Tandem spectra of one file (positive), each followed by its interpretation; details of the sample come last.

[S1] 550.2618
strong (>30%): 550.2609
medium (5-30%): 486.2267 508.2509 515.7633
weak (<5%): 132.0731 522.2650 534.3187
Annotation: Mass differences fit CO to 522.2650, C2H2O to 508.2509. Observed at 4.3 min.

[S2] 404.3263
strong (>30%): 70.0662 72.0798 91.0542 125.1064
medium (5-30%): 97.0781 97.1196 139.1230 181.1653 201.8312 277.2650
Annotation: Tentative formulas, best first: C24H42N3O2+, score 0.74. Top candidate: [M+H]+ of C24H41N3O2. If C24H42N3O2+: main product ions: 277.2650 C18H33N2+, 139.1230 C8H15N2+, 125.1064 C7H13N2+, 91.0542 C7H7+, 72.0798 C4H10N+. Observed at 4.2 min.

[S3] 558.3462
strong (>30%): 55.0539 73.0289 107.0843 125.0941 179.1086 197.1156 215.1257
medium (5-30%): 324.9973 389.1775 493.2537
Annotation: Low-mass fragments fit 73.0289 C3H5O2+, 55.0539 C4H7+. Observed at 4.1 min.

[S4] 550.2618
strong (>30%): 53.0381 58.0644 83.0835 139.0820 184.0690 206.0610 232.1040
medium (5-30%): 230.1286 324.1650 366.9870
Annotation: Low-mass fragments fit 58.0644 C3H8N+, 53.0381 C4H5+. Observed at 4.3 min.

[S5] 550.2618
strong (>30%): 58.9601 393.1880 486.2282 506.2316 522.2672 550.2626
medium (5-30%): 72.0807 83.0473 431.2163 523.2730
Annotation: Mass differences fit CO to 522.2672. Low-mass fragments fit 72.0807 C4H10N+. Observed at 4.2 min.

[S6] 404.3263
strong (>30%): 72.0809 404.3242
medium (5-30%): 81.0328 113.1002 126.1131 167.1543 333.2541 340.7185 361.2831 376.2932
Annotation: Mass differences fit C2H4 to 376.2932. Tentative formulas, best first: C24H42N3O2+, score 0.59. Top candidate: [M+H]+ of C24H41N3O2. If C24H42N3O2+: assigned ions: 376.2932 C22H38N3O2+, 361.2831 C22H37N2O2+, 333.2541 C20H33N2O2+, 167.1543 C10H19N2+, 81.0328 C5H5O+, 72.0809 C4H10N+. Observed at 4.2 min.

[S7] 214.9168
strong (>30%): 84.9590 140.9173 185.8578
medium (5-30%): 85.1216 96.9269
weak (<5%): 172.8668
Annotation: Likely inorganic or metal-containing ion. (p = 0.80). Observed at 4.1 min.

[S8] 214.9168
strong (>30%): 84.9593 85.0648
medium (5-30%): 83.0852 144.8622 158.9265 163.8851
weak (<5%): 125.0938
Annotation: Likely inorganic or metal-containing ion. (p = 0.65). Observed at 4.1 min.

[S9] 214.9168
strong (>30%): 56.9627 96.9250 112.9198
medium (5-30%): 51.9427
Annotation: Likely inorganic or metal-containing ion. (p = 0.65). Observed at 4.1 min.

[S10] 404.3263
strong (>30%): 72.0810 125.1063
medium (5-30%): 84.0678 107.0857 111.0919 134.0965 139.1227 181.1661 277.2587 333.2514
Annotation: Tentative formulas, best first: C24H42N3O2+, score 0.69. Top candidate: [M+H]+ of C24H41N3O2. If C24H42N3O2+: main product ions: 333.2514 C20H33N2O2+, 139.1227 C8H15N2+, 134.0965 C9H12N+, 125.1063 C7H13N2+, 111.0919 C6H11N2+, 107.0857 C8H11+, 72.0810 C4H10N+. Observed at 4.3 min.

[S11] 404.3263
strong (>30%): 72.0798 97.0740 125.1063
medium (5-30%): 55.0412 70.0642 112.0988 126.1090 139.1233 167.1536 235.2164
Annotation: Low-mass fragments fit 167.1536 C10H19N2+, 139.1233 C8H15N2+, 72.0798 C4H10N+, 70.0642 C4H8N+. Observed at 4.3 min.

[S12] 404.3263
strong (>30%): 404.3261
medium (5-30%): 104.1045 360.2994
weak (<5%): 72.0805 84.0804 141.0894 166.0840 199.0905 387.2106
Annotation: Low-mass fragments fit 84.0804 C5H10N+, 72.0805 C4H10N+. Observed at 4.2 min.

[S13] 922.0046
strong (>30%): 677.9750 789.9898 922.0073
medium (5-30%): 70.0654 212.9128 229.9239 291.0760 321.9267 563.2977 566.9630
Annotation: Low-mass fragments fit 70.0654 C4H8N+. Observed at 4.2 min.

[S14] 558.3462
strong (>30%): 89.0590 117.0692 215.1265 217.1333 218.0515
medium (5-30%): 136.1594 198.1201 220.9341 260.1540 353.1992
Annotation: Low-mass fragments fit 117.0692 C9H9+, 89.0590 C4H9O2+. Observed at 4.1 min.

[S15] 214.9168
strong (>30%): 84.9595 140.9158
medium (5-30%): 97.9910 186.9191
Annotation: Likely inorganic or metal-containing ion. (p = 0.65). Observed at 4.3 min.

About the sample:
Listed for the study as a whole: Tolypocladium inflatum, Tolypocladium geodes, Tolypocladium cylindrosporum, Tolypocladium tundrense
Instrument: 6545 Q-TOF LC/MS
Preparation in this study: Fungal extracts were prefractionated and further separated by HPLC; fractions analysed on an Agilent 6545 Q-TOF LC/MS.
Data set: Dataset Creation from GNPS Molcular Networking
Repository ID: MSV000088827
